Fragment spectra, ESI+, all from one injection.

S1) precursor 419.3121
VS [above 50% of base peak]: [149.0223 [C8H5O3+]]
S [20-50%]: [57.0698 [C4H9+],85.0998 [C6H13+]]
M [5-20%]: [71.0855 [C5H11+],89.0590,91.0557,97.0303,98.0775,107.0585,121.0277 [C7H5O2+],125.0986,127.1468 [C9H19+],137.0661,150.0245,151.0688,162.9698,163.0044,165.0070,167.0364,177.0890,191.1057 [C12H15O2+],265.1494,401.3469,403.3496]
W [below 5%]: [337.2379 [C20H33O4+ (loss of C6H10)]]
-> Likely formula C26H42O4 ([M+H]+, ion C26H43O4+). Likely class: Benzene and substituted derivatives. (p = 0.82). Retention time: 25.7 min.
Ranked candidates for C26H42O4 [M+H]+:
  Diisononyl phthalate, CC(C)CCCCCCOC(=O)c1ccccc1C(=O)OCCCCCCC(C)C 0.26
  bis(4,6-dimethylheptyl) benzene-1,2-dicarboxylate, CC(C)CC(C)CCCOC(=O)c1ccccc1C(=O)OCCCC(C)CC(C)C 0.07
  Octyl decyl phthalate, CCCCCCCCCCOC(=O)c1ccccc1C(=O)OCCCCCCCC 0.06
  bis(4,5-dimethylheptyl) benzene-1,2-dicarboxylate, CCC(C)C(C)CCCOC(=O)c1ccccc1C(=O)OCCCC(C)C(C)CC 0.06
  2-O-heptan-4-yl 1-O-undecyl benzene-1,2-dicarboxylate, CCCCCCCCCCCOC(=O)c1ccccc1C(=O)OC(CCC)CCC 0.05
  other 0.50

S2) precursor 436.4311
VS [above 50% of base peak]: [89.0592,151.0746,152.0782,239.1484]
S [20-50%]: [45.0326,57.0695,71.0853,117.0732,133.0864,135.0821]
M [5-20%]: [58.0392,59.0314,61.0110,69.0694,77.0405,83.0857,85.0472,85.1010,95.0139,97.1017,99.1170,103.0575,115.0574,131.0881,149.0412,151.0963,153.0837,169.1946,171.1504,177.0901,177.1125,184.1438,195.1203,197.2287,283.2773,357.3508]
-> Fragments with one fitting formula: 169.1946 C12H25+, 99.1170 C7H15+, 97.1017 C7H13+, 89.0592 C4H9O2+, 85.1010 C6H13+, 83.0857 C6H11+, 71.0853 C5H11+, 69.0694 C5H9+, 57.0695 C4H9+, 45.0326 C2H5O+. Formula: undetermined. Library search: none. Retention time: 26.4 min.

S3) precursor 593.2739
VS [above 50% of base peak]: [593.2772 [C35H37N4O5+ precursor]]
S [20-50%]: [460.2241,461.2253,505.2214 [C31H29N4O3+ (loss of C4H8O2)],533.2547 [C33H33N4O3+ (loss of C2H4O2)],534.2578 [C33H34N4O3+•]]
M [5-20%]: [55.0605,57.0721,167.8697,181.1566,195.1333 [C7H19N2O4+],199.1708,257.2343,298.2862,313.2780,333.2073,337.1679 [C24H21N2+],337.2707,371.9439,373.1787 [C25H25O3+],383.2256,396.2700 [C29H34N+ (loss of C6H3N3O5)],413.2130,419.1937 [C25H27N2O4+ (loss of C10H10N2O)],432.1960 [C30H26NO2+ (loss of C5H11N3O3)],433.2420,435.2630,461.2648,462.2369 [C27H32N3O4+ (loss of C8H5NO)],473.2348,478.2300,489.2028,492.2499,503.2470 [C32H31N4O2+ (loss of C3H6O3)],524.2241,549.2556]
-> Best ion formula, uncertain: C35H37N4O5+. (p = 0.53). Retention time: 25.6 min.

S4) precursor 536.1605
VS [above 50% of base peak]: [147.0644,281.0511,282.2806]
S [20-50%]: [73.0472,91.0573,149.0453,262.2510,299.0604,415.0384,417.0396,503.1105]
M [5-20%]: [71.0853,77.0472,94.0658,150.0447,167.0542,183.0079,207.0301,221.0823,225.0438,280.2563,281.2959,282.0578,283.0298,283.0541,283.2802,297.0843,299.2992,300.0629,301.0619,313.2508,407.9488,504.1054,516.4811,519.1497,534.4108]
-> Fragments with one fitting formula: 94.0658 C6H8N+, 71.0853 C5H11+. Formula: undetermined. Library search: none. Retention time: 26.2 min.

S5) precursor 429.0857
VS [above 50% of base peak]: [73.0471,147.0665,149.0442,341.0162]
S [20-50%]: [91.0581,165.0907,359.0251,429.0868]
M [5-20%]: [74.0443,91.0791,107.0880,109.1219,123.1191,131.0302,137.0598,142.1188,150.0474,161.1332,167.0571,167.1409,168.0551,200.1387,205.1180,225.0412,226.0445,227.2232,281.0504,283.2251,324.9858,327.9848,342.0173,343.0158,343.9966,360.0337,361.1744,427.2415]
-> Reads as siloxane background ion. (p = 0.95). Retention time: 26.3 min.

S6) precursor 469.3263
VS [above 50% of base peak]: [187.0364 [C9H8NaO3+],469.3281 [C28H46NaO4+ precursor]]
S [20-50%]: [270.2431]
M [5-20%]: [71.0837,89.0575,155.9650,271.2431 [C20H31+ (loss of C8H15NaO4)],286.1920,413.2718,451.3651]
W [below 5%]: [51.0141,57.0705 [C4H9+],66.9952,85.0982,88.0767,133.0875,144.9591,157.9890,177.1154,188.0407,195.1216,205.0458,209.0101,227.2258,245.7943,252.2278,257.2532,270.2878,281.1394,283.1690,285.1367,288.2582,326.9249,365.6737,415.3661,467.4355]
-> Best ion formula, uncertain: C28H46NaO4+. Another ion of the same compound would help confirm this. (p = 0.89). Retention time: 25.7 min.

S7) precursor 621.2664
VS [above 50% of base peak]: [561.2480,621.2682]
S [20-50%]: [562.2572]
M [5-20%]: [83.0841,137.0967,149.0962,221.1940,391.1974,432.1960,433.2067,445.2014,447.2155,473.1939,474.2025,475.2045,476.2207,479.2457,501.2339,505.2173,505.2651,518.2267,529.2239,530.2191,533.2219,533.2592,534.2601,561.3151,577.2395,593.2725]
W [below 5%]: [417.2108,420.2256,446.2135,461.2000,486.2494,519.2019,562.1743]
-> Losses from the precursor: CO to 593.2725, C2H4O2 to 561.2480. Fragments with one fitting formula: 137.0967 C9H13O+. Formula: undetermined. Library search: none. Retention time: 25.6 min.

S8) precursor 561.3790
VS [above 50% of base peak]: [177.0546 [C10H9O3+]]
S [20-50%]: [83.0849 [C6H11+],113.1068,145.0263]
M [5-20%]: [109.1012 [C8H13+],109.1135,111.1233,123.1183,137.0951 [C9H13O+],139.0150,146.0278,153.0914 [C9H13O2+],157.9023,178.0582,196.0720,225.1142,242.0981,251.1605,298.8785,384.7133,444.7686,541.3945,558.8594,559.5277,561.3801 [C33H53O7+ precursor]]
-> [M+H]+ of C33H52O7; best candidate, uncertain: COc1cc(C=CC(=O)OCC2COC(=O)CCCCCCCCCCCCCCCCCCCO2)ccc1O. This scan alone may not settle the call. (p = 0.69). Retention time: 25.6 min.
Ranked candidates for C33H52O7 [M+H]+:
  COc1cc(C=CC(=O)OCC2COC(=O)CCCCCCCCCCCCCCCCCCCO2)ccc1O 0.69
  other 0.31

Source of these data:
Species: Nepenthes x ventrata
Instrument: Bruker Daltonics maXis series
This injection: time: 72 h; method: diluted 1:10 injection, positive mode; treatment: fed Drosophila melanogaster; material: leaf blade; extract: polar (methanol buffer)
Dataset: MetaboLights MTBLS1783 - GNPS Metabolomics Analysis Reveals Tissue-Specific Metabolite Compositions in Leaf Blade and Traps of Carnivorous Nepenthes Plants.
